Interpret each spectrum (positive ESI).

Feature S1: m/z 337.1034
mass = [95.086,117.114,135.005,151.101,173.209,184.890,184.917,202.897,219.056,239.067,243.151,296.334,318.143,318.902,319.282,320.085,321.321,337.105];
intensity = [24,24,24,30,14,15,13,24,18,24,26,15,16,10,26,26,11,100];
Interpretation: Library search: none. Formula: undetermined. Fragments with one fitting formula: 117.114 C4H13N4+, 95.086 C7H11+. RT = 8.8 min

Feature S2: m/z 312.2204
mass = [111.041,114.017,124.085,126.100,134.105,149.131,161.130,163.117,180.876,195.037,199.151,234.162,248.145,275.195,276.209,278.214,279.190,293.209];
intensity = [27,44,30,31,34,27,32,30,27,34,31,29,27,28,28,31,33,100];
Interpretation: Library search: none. Formula: undetermined. RT = 5.1 min

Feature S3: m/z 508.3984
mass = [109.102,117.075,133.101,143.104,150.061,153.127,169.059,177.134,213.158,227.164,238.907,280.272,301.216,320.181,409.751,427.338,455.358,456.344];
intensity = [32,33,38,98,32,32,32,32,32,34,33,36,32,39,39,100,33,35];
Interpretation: Ion formula probably C30H54NO5+. Much of the strong signal is not assigned to this ion. RT = 7.6 min

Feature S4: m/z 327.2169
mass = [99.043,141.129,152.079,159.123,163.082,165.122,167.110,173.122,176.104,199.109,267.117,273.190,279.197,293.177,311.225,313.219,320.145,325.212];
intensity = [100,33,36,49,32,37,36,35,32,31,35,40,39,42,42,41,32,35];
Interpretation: Ion formula probably C18H31O5+. Another ion of the same compound would help confirm this. Much of the strong signal is not assigned to this ion. RT = 4.7 min

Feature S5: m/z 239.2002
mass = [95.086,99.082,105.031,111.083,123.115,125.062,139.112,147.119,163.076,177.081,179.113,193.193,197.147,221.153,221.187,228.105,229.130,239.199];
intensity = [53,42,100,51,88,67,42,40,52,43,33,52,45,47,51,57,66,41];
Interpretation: Ion formula probably C15H27O2+. Much of the strong signal is not assigned to this ion. RT = 5.0 min

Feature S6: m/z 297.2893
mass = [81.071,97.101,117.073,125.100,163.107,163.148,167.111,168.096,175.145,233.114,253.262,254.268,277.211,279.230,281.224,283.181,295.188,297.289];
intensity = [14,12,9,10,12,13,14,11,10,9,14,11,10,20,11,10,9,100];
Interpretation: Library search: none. Formula: undetermined. Fragments with one fitting formula: 97.101 C7H13+, 81.071 C6H9+. RT = 5.4 min

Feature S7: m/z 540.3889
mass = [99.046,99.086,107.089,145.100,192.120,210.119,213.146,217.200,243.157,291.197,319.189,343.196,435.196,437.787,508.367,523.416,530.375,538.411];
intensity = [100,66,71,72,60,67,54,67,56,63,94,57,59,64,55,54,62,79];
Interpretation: Ion formula probably C30H54NO7+. Much of the strong signal is not assigned to this ion. RT = 7.0 min

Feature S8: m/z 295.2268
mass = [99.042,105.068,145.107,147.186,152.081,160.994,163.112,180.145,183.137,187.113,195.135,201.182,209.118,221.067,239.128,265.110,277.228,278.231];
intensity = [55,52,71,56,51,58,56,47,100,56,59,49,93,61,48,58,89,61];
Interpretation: Ion formula probably C18H31O3+. Much of the strong signal is not assigned to this ion. RT = 4.8 min

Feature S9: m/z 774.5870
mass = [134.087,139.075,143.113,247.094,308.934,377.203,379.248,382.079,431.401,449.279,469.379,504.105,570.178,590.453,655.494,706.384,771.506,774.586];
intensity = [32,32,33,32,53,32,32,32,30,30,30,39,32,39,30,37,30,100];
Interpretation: Ion formula probably C39H84NO13+. A better scan would help confirm this. RT = 7.8 min

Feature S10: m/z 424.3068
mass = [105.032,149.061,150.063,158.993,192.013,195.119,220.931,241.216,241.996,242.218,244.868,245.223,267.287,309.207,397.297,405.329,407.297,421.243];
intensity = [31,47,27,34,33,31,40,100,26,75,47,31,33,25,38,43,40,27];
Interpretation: Ion formula probably C24H42NO5+. Much of the strong signal is not assigned to this ion. RT = 8.2 min

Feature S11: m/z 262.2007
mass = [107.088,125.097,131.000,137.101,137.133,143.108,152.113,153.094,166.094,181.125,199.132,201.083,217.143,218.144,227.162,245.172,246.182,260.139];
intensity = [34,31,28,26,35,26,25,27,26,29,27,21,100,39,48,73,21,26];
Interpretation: Ion formula probably C13H28NO4+. RT = 5.8 min.
Assigned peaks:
245.172 = C13H25O4+ loss of NH3
227.162 = C13H23O3+ loss of H2O + NH3
217.143 = C11H21O4+ loss of C2H7N
199.132 = C11H19O3+ loss of C2H9NO
143.108 = C8H15O2+ loss of C5H13NO2
137.133 = C10H17+ loss of C3H11NO4
125.097 = C8H13O+ loss of C5H15NO3

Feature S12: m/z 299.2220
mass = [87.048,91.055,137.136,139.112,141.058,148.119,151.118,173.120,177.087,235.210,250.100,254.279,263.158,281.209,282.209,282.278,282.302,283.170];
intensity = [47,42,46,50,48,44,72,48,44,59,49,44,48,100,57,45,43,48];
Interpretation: Ion formula probably C17H31O4+. Much of the strong signal is not assigned to this ion. RT = 5.5 min

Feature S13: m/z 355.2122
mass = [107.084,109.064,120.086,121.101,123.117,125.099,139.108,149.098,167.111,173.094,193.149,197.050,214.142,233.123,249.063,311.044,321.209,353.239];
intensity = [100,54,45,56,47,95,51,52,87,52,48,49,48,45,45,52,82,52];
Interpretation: Ion formula probably C19H31O6+. Much of the strong signal is not assigned to this ion. RT = 4.9 min

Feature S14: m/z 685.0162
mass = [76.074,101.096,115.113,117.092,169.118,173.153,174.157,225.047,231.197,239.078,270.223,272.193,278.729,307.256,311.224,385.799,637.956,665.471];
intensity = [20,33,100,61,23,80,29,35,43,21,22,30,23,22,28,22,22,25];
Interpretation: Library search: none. Formula: undetermined. Fragments with one fitting formula: 115.113 C7H15O+, 76.074 C3H10NO+. RT = 9.8 min

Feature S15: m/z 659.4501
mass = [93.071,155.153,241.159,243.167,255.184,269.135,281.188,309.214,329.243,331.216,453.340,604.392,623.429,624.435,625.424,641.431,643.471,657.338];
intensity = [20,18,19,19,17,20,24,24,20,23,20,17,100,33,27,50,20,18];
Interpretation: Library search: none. Formula: undetermined. Mass differences fit 2 H2O to 623.429. Fragments with one fitting formula: 155.153 C9H19N2+, 93.071 C7H9+. RT = 6.2 min

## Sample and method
Source: Homo sapiens
Mass spectrometer: maXis
Sample metadata: time: week 9; material: skin swab, Face; method: C18 positive ESI, maXis Q-TOF; treatment: personal products resumed; clinical group: healthy
Data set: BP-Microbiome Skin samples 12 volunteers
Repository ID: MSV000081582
